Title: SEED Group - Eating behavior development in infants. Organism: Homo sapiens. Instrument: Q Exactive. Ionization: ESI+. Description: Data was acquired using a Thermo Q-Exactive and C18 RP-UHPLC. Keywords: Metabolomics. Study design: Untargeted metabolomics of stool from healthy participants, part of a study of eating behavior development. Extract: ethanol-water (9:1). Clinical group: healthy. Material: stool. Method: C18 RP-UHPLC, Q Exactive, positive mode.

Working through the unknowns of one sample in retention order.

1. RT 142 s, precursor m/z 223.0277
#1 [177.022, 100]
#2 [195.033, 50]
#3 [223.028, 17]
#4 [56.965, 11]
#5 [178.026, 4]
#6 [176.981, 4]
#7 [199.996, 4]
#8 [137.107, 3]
Probably not a sample metabolite as such: calcium adduct ion, CaC9H11O4+.

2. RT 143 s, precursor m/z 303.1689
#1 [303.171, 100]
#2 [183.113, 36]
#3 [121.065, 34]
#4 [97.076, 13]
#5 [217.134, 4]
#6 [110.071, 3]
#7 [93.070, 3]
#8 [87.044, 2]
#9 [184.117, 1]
Likely formula C17H22N2O3 ([M+H]+, ion C17H23N2O3+).
Peak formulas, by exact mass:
- 303.171 = C17H23N2O3+ (precursor)
- 217.134 = C13H17N2O+ (loss of C4H6O2)
- 183.113 = C9H15N2O2+
- 121.065 = C8H9O+
- 97.076 = C5H9N2+
- 93.070 = C7H9+
- 87.044 = C4H7O2+

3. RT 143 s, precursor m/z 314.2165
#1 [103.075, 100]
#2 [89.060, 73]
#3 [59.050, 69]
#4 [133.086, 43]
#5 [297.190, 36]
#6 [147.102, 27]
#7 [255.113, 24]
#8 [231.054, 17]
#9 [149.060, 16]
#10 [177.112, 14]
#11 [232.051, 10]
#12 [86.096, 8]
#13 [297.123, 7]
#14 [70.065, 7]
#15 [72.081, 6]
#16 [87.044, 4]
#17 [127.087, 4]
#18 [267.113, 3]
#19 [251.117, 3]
Likely hexaethylene glycol monomethyl ether, COCCOCCOCCOCCOCCOCCO (C13H28O7, [M+NH4]+).
Peak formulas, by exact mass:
- 297.190 = C13H29O7+ (loss of NH3)
- 149.060 = C9H9O2+
- 147.102 = C7H15O3+ (*CCOCCOCCOC)
- 103.075 = C5H11O2+ (*CCOCCOC)
- 89.060 = C4H9O2+
- 59.050 = C3H7O+
Structure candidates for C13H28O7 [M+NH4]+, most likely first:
- 77% hexaethylene glycol monomethyl ether, COCCOCCOCCOCCOCCOCCO
- 23% not listed

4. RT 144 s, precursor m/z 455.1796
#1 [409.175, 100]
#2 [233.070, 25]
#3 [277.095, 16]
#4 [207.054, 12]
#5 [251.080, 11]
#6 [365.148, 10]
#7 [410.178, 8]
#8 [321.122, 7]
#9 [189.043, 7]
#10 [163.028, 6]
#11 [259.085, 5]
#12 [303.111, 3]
Reads as metal adduct ion.

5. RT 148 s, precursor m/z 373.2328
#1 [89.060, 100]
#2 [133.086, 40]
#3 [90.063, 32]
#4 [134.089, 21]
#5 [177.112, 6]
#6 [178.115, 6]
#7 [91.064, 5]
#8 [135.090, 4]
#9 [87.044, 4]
Low-mass fragments fit 89.060 C4H9O2+.

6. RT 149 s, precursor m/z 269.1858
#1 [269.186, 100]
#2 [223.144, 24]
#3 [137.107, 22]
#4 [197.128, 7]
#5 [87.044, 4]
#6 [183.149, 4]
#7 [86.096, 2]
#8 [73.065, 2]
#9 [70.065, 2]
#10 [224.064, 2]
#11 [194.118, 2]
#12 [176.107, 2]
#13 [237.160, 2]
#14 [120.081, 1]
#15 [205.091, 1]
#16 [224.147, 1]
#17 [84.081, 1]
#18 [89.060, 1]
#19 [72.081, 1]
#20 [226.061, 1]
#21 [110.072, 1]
Ion formula probably C14H25N2O3+.
Peak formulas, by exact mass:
- 269.186 = C14H25N2O3+ (precursor)
- 237.160 = C13H21N2O2+ (loss of CH4O)
- 223.144 = C12H19N2O2+ (loss of C2H6O)
- 197.128 = C10H17N2O2+ (loss of C4H8O)
- 194.118 = C11H16NO2+ (loss of C3H9NO)
- 183.149 = C10H19N2O+ (loss of C4H6O2)
- 176.107 = C11H14NO+ (loss of C3H11NO2)
- 137.107 = C8H13N2+
- 120.081 = C8H10N+
- 87.044 = C4H7O2+
- 86.096 = C5H12N+
- 84.081 = C5H10N+
- 73.065 = C4H9O+
- 70.065 = C4H8N+

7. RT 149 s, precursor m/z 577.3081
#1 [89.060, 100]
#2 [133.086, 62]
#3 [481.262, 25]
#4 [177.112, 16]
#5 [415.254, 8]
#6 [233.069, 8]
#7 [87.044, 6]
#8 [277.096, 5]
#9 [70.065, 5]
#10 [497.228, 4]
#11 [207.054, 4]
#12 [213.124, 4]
Likely formula C24H48O15 ([M+H]+, ion C24H49O15+). Class: Organooxygen compounds.
Peak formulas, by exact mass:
- 415.254 = C18H39O10+
- 177.112 = C8H17O4+
- 89.060 = C4H9O2+
- 87.044 = C4H7O2+
Structure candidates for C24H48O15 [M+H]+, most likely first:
- 22% OCCOCCOCCOCCOCCOCCOCCOCCOCCOC1OC(CO)C(O)C(O)C1O (in silico)
- 78% not listed

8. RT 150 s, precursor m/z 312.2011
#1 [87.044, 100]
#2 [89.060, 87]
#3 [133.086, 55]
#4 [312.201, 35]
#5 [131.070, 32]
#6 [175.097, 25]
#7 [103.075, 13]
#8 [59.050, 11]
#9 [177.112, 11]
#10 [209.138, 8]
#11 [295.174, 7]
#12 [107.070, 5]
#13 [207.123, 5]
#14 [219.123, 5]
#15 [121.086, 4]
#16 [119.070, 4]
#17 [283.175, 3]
Likely formula C13H26O7 ([M+NH4]+, ion C13H30NO7+).
Peak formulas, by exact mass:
- 312.201 = C13H30NO7+ (precursor)
- 295.174 = C13H27O7+ (loss of NH3)
- 219.123 = C10H19O5+ (loss of C3H11NO2)
- 209.138 = C9H21O5+
- 207.123 = C9H19O5+
- 177.112 = C8H17O4+
- 131.070 = C6H11O3+
- 121.086 = C5H13O3+
- 119.070 = C5H11O3+
- 107.070 = C4H11O3+
- 103.075 = C5H11O2+
- 89.060 = C4H9O2+
- 87.044 = C4H7O2+
- 59.050 = C3H7O+
Structure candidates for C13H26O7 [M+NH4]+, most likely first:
- 29% COCCOCCOCCOCCOCCC(=O)OC
- 4% OCCOCCOCCOCCOCCOCC1CO1
- 4% COCCOCCOCCOCCOCCOCC=O
- 63% not listed

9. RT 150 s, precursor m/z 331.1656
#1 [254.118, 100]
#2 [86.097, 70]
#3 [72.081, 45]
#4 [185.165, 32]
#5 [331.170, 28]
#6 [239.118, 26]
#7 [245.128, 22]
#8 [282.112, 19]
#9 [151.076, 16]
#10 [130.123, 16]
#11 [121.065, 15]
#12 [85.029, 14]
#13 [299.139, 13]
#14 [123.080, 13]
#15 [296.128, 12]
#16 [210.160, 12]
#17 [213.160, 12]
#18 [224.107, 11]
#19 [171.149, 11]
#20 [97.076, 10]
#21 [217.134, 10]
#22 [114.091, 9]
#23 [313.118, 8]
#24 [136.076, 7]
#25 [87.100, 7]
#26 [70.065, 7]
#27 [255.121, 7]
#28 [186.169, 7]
Ion formula probably C18H23N2O4+. A better scan would help confirm this.
Peak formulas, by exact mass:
- 299.139 = C17H19N2O3+ (loss of CH4O)
- 296.128 = C18H18NO3+ (loss of H2O + NH3)
- 282.112 = C17H16NO3+ (loss of CH7NO)
- 254.118 = C16H16NO2+ (loss of C2H7NO2)
- 245.128 = C14H17N2O2+ (loss of C4H6O2)
- 239.118 = C15H15N2O+ (loss of C3H8O3)
- 224.107 = C15H14NO+
- 217.134 = C13H17N2O+
- 151.076 = C9H11O2+
- 136.076 = C8H10NO+
- 130.123 = C7H16NO+
- 123.080 = C8H11O+
- 121.065 = C8H9O+
- 114.091 = C6H12NO+
- 97.076 = C5H9N2+
- 86.097 = C5H12N+
- 85.029 = C4H5O2+
- 72.081 = C4H10N+
- 70.065 = C4H8N+

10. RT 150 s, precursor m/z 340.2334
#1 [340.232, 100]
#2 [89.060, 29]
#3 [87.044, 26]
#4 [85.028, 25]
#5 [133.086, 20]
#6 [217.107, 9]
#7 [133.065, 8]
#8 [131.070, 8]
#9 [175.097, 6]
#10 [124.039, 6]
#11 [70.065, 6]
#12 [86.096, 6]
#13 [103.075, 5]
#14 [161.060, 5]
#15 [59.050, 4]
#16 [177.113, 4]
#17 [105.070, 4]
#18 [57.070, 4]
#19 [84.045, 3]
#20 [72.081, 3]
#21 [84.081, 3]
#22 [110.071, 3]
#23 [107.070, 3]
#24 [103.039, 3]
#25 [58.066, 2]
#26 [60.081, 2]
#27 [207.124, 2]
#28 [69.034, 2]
Ion formula probably C15H34NO7+. Another ion of the same compound would help confirm this.
Peak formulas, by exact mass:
- 340.232 = C15H34NO7+ (precursor)
- 207.124 = C9H19O5+
- 177.113 = C8H17O4+
- 175.097 = C8H15O4+
- 161.060 = C10H9O2+
- 133.065 = C9H9O+
- 131.070 = C6H11O3+
- 124.039 = C6H6NO2+
- 107.070 = C4H11O3+
- 105.070 = C8H9+
- 103.075 = C5H11O2+
- 103.039 = C4H7O3+
- 89.060 = C4H9O2+
- 87.044 = C4H7O2+
- 86.096 = C5H12N+
- 85.028 = C4H5O2+
- 84.081 = C5H10N+
- 84.045 = C4H6NO+
- 72.081 = C4H10N+
- 70.065 = C4H8N+
- 69.034 = C4H5O+
- 60.081 = C3H10N+
- 59.050 = C3H7O+
- 58.066 = C3H8N+
- 57.070 = C4H9+

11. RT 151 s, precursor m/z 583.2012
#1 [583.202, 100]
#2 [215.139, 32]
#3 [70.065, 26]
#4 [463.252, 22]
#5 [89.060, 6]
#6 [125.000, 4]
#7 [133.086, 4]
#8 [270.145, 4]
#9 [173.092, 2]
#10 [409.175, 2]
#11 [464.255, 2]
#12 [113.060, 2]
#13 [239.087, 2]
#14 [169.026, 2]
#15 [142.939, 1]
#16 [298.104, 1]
Ion formula probably C23H36KN4O11+. Another ion of the same compound would help confirm this.
Peak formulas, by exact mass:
- 583.202 = C23H36KN4O11+ (precursor)
- 409.175 = C18H30KN2O6+
- 298.104 = C12H16N3O6+
- 270.145 = C12H20N3O4+
- 239.087 = C7H15N2O7+
- 215.139 = C10H19N2O3+
- 173.092 = C7H13N2O3+
- 169.026 = C6H10KO3+
- 125.000 = C4H6KO2+
- 113.060 = C6H9O2+
- 89.060 = C4H9O2+
- 70.065 = C4H8N+

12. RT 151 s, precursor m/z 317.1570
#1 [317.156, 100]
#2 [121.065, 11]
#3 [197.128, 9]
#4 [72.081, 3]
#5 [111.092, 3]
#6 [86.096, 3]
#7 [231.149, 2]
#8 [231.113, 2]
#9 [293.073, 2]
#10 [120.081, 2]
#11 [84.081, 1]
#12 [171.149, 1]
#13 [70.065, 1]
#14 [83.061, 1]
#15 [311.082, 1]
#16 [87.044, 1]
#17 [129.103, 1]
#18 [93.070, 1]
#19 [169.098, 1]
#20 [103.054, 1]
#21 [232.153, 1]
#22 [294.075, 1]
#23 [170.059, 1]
Low-mass fragments fit 171.149 C9H19N2O+, 169.098 C8H13N2O2+, 129.103 C6H13N2O+, 121.065 C8H9O+, 120.081 C8H10N+, 111.092 C6H11N2+, 103.054 C8H7+, 93.070 C7H9+, 87.044 C4H7O2+, 86.096 C5H12N+, 84.081 C5H10N+, 83.061 C4H7N2+, 72.081 C4H10N+, 70.065 C4H8N+.

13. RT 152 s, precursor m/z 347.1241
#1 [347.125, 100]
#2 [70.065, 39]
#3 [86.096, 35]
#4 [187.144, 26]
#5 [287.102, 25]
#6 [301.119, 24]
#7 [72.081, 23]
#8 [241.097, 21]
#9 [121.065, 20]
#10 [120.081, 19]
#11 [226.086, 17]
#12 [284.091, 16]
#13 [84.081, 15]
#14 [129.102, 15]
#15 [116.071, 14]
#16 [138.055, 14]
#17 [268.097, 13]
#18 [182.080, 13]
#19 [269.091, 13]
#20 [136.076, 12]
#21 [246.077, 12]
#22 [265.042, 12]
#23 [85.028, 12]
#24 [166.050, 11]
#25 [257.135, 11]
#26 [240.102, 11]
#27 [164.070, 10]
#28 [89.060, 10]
Ion formula probably C17H19N2O6+.
Peak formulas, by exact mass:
- 347.125 = C17H19N2O6+ (precursor)
- 301.119 = C16H17N2O4+ (loss of CH2O2)
- 287.102 = C15H15N2O4+ (loss of C2H4O2)
- 284.091 = C16H14NO4+ (loss of CH5NO2)
- 269.091 = C15H13N2O3+ (loss of C2H6O3)
- 268.097 = C16H14NO3+ (loss of CH5NO3)
- 246.077 = C13H12NO4+
- 241.097 = C14H13N2O2+
- 240.102 = C15H14NO2+
- 226.086 = C14H12NO2+
- 166.050 = C8H8NO3+
- 164.070 = C9H10NO2+
- 138.055 = C7H8NO2+
- 136.076 = C8H10NO+
- 129.102 = C6H13N2O+
- 121.065 = C8H9O+
- 120.081 = C8H10N+
- 116.071 = C5H10NO2+
- 89.060 = C4H9O2+
- 86.096 = C5H12N+
- 85.028 = C4H5O2+
- 84.081 = C5H10N+
- 72.081 = C4H10N+
- 70.065 = C4H8N+

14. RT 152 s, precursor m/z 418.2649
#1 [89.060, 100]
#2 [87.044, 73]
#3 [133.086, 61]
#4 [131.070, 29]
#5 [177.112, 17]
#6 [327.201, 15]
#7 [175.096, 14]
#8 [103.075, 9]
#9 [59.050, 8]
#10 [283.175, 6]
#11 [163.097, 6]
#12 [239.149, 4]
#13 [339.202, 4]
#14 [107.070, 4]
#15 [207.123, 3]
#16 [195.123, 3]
Likely formula C17H36O10 ([M+NH4]+, ion C17H40NO10+).
Peak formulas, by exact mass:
- 327.201 = C14H31O8+ (loss of C3H9NO2)
- 283.175 = C12H27O7+
- 239.149 = C10H23O6+
- 177.112 = C8H17O4+
- 175.096 = C8H15O4+
- 163.097 = C7H15O4+
- 131.070 = C6H11O3+
- 103.075 = C5H11O2+
- 89.060 = C4H9O2+
- 87.044 = C4H7O2+
- 59.050 = C3H7O+

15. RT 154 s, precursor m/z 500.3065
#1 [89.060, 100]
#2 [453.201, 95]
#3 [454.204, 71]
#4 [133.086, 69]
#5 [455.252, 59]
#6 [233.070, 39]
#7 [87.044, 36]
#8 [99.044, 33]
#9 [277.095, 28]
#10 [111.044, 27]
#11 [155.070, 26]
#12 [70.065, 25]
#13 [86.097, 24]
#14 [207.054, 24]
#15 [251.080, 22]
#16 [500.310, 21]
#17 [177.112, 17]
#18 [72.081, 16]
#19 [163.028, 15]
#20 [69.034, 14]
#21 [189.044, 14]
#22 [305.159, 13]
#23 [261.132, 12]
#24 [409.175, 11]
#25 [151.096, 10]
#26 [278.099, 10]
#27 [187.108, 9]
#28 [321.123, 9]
Ion formula probably C23H42N5O7+. A better scan would help confirm this.
Peak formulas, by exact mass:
- 500.310 = C23H42N5O7+ (precursor)
- 455.252 = C21H35N4O7+ (loss of C2H7N)
- 305.159 = C14H25O7+
- 261.132 = C12H21O6+
- 251.080 = C13H9N5O+•
- 233.070 = C13H7N5+•
- 187.108 = C8H15N2O3+
- 177.112 = C8H17O4+
- 155.070 = C8H11O3+
- 151.096 = C6H15O4+
- 111.044 = C6H7O2+
- 99.044 = C5H7O2+
- 89.060 = C4H9O2+
- 87.044 = C4H7O2+
- 86.097 = C5H12N+
- 72.081 = C4H10N+
- 70.065 = C4H8N+
- 69.034 = C4H5O+
